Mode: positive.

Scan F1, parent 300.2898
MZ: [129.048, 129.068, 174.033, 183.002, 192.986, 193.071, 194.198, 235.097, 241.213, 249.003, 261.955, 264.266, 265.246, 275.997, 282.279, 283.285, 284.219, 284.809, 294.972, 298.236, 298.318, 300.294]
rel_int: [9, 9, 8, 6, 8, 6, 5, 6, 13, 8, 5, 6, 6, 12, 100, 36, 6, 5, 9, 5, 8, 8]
assignment: [null, null, null, null, null, null, null, null, null, null, null, null, null, null, "C18H36NO+ (loss of H2O)", null, null, null, null, null, null, "C18H38NO2+ precursor"]
Best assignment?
Ion C18H38NO2+, likely [M+H]+ of C18H37NO2; structure open. It comes off at 3.6 min.

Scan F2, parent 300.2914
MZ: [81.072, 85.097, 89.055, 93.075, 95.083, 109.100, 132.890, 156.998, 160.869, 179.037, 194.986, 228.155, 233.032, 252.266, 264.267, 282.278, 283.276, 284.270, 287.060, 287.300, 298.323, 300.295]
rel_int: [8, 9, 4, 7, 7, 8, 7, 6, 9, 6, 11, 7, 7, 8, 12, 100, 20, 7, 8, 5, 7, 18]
assignment: [null, null, null, null, null, "C8H13+ (loss of C10H25NO2)", null, null, null, null, null, null, null, null, null, "C18H36NO+ (loss of H2O)", null, null, null, null, null, null]
What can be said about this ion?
Ion C18H38NO2+, likely [M+H]+ of C18H37NO2; structure open. It comes off at 3.6 min.

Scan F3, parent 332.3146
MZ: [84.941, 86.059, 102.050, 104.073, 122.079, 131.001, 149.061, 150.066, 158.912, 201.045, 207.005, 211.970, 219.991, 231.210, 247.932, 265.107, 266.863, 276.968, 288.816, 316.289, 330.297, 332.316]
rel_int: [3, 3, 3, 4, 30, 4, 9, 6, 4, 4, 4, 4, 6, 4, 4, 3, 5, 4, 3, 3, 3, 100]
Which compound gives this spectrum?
Best ion formula, uncertain: C19H42NO3+. A better scan would help confirm this. It comes off at 3.6 min.

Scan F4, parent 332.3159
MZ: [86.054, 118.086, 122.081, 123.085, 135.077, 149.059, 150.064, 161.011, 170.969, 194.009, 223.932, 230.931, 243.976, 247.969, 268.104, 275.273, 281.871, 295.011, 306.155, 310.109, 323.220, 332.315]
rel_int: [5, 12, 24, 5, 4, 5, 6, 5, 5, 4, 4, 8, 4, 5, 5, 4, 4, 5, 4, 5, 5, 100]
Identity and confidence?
Best ion formula, uncertain: C19H42NO3+. A better scan would help confirm this. It comes off at 3.6 min.

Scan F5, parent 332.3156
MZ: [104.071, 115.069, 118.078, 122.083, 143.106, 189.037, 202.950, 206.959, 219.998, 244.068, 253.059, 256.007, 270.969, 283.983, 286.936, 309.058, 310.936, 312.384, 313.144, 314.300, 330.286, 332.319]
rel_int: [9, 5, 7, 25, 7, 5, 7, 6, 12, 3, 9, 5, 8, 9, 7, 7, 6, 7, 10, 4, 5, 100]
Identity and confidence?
Best ion formula, uncertain: C19H42NO3+. A better scan would help confirm this. It comes off at 3.7 min.

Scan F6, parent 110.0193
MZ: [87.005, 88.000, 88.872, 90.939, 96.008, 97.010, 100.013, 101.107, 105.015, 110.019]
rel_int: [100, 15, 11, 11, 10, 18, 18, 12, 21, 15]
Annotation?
Reads as magnesium adduct ion (MgC2H4N3O+). A better scan would help confirm this. It comes off at 3.7 min.

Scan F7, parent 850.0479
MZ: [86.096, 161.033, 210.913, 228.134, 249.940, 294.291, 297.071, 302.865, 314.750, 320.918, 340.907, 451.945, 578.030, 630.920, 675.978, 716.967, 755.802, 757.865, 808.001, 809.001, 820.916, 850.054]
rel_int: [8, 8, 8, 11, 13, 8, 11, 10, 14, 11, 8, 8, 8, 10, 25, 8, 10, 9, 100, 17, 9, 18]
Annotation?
Precursor loses C3H6 to 808.001. It comes off at 3.7 min.

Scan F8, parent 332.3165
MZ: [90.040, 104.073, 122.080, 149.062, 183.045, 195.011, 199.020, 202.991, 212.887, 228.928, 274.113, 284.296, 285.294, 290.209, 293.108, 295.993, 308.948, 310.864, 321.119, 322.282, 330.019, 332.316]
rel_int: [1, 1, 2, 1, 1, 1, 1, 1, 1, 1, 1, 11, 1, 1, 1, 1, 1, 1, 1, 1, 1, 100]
assignment: [null, null, "C4H12NO3+", null, null, null, null, null, null, null, null, "C18H38NO+ (loss of CH4O2)", null, null, null, null, null, null, null, null, null, "C19H42NO3+ precursor"]
Which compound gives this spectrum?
Best ion formula, uncertain: C19H42NO3+. It comes off at 3.8 min.

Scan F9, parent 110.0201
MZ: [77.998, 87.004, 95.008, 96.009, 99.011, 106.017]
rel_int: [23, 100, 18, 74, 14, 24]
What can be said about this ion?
Reads as magnesium adduct ion (MgC2H4N3O+). A better scan would help confirm this. It comes off at 3.8 min.

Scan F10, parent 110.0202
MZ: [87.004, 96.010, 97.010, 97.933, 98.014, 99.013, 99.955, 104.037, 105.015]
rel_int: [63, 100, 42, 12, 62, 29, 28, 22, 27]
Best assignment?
Reads as magnesium adduct ion (MgC2H7O2Na+). A better scan would help confirm this. It comes off at 3.8 min.

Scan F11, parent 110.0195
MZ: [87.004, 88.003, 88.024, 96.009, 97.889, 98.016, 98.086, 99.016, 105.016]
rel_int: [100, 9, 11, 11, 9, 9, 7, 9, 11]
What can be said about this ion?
Reads as magnesium adduct ion (MgC2H7O2Na+). A better scan would help confirm this. It comes off at 3.8 min.

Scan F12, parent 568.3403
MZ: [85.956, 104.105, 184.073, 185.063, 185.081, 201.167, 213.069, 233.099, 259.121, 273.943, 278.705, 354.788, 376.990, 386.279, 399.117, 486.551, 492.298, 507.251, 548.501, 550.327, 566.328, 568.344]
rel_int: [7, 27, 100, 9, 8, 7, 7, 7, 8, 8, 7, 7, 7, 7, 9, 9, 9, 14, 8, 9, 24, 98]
assignment: [null, null, "C5H15NO4P+", null, "C9H13O4+", null, null, null, null, null, null, null, null, null, null, null, null, null, null, "C30H49NO6P+ (loss of H2O)", null, "C30H51NO7P+ precursor"]
Annotation?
Likely the lipid LPC 22:6 (C30H50NO7P, [M+H]+). It comes off at 3.9 min.

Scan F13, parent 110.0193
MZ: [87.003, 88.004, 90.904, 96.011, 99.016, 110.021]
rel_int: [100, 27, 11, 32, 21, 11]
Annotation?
Reads as magnesium adduct ion (MgC2H7O2Na+). A better scan would help confirm this. It comes off at 3.9 min.

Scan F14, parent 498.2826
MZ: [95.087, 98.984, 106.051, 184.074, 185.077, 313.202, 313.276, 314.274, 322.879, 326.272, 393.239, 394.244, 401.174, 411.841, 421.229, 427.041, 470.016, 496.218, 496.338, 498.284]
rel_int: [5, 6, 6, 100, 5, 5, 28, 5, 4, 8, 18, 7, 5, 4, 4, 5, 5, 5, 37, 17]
assignment: ["C7H11+", "H4O4P+", "C3H8NO3+", "C5H15NO4P+", null, "C17H29O5+ (loss of C5H16NO4P)", "C19H37O3+ (loss of C3H8NO6P)", null, null, "C19H36NO3+ (loss of C3H9O6P)", "C19H38O6P+ (loss of C3H7NO3)", null, null, null, null, null, null, null, null, "C22H45NO9P+ precursor"]
Best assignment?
Likely the lipid LPS 16:0 (C22H44NO9P, [M+H]+). It comes off at 4.0 min.

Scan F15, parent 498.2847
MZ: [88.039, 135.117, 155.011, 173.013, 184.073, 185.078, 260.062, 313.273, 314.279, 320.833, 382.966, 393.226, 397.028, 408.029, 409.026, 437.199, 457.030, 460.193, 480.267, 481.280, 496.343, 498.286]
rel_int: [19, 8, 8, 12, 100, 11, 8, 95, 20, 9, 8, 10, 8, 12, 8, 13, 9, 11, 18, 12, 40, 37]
assignment: ["C3H6NO2+", "C10H15+", "C3H8O5P+", null, "C5H15NO4P+", null, null, "C19H37O3+ (loss of C3H8NO6P)", null, null, null, "C22H33O6+ (loss of H12NO3P)", null, null, null, null, null, null, null, null, null, "C22H45NO9P+ precursor"]
Identity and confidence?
Likely the lipid LPS 16:0 (C22H44NO9P, [M+H]+). It comes off at 4.0 min.

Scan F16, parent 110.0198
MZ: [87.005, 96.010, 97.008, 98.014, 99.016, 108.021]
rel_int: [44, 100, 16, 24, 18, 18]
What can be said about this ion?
Reads as magnesium adduct ion (MgC2H7O2Na+). It comes off at 4.0 min.

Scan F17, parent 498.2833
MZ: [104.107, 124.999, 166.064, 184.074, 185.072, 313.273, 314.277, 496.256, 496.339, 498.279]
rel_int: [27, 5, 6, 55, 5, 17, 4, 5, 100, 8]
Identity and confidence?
Ion C22H45NO9P+, likely [M+H]+ of C22H44NO9P; structure open. It comes off at 4.1 min.

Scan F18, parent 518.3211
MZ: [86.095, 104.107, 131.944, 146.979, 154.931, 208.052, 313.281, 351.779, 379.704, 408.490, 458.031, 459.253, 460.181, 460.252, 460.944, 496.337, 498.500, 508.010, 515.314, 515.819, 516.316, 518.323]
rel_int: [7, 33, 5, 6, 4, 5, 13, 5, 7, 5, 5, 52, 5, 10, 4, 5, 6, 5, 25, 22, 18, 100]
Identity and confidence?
Composition C24H50NNaO7P+; not identified further. A better scan would help confirm this. It comes off at 4.1 min.

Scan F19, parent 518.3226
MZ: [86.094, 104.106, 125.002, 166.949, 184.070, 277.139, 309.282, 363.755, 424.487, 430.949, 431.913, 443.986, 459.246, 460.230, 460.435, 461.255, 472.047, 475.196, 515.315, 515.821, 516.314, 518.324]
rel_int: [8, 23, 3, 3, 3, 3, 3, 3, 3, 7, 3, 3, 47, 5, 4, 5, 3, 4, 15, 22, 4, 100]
assignment: [null, "C5H14NO+", null, null, null, null, "C20H37O2+", null, null, null, null, null, "C21H41NaO7P+ (loss of C3H9N)", null, null, null, null, null, null, null, null, "C24H50NNaO7P+ precursor"]
Which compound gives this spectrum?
Likely the lipid LPC 16:0 (C24H50NO7P, [M+Na]+). It comes off at 4.1 min.

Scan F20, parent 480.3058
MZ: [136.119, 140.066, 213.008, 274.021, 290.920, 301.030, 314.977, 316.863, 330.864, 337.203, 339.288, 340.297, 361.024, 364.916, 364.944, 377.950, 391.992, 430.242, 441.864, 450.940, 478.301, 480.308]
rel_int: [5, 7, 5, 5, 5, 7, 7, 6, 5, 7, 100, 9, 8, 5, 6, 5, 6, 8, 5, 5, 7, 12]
assignment: [null, null, null, null, null, null, null, null, null, null, "C21H39O3+ (loss of C2H8NO4P)", null, null, null, null, null, null, null, null, null, null, "C23H47NO7P+ precursor"]
Which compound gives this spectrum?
Best ion formula, uncertain: C23H47NO7P+. It comes off at 4.2 min.

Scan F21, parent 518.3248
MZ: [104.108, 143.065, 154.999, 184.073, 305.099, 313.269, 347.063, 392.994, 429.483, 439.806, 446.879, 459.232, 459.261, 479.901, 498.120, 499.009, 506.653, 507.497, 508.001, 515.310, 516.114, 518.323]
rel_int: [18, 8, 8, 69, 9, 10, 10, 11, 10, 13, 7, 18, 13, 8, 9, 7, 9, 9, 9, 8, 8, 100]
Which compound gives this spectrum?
Best ion formula, uncertain: C24H50NNaO7P+. Another ion of the same compound would help confirm this. It comes off at 4.2 min.

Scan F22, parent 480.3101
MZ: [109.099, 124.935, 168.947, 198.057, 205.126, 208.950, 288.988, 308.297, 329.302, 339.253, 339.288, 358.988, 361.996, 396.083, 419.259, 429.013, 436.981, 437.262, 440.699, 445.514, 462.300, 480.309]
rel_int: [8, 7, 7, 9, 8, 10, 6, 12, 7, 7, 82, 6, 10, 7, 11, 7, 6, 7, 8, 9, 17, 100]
assignment: [null, null, null, null, null, null, null, "C20H38NO+ (loss of C3H9O6P)", null, "C20H35O4+ (loss of C3H12NO3P)", "C21H39O3+ (loss of C2H8NO4P)", null, null, null, "C21H40O6P+ (loss of C2H7NO)", null, null, null, null, null, "C23H45NO6P+ (loss of H2O)", "C23H47NO7P+ precursor"]
What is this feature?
Likely the lipid LPE 18:1 (C23H46NO7P, [M+H]+). It comes off at 4.2 min.

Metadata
Organism: Mus musculus
Instrument: Bruker impact HD (Q-TOF)
Time: embryonic day 17.5
Data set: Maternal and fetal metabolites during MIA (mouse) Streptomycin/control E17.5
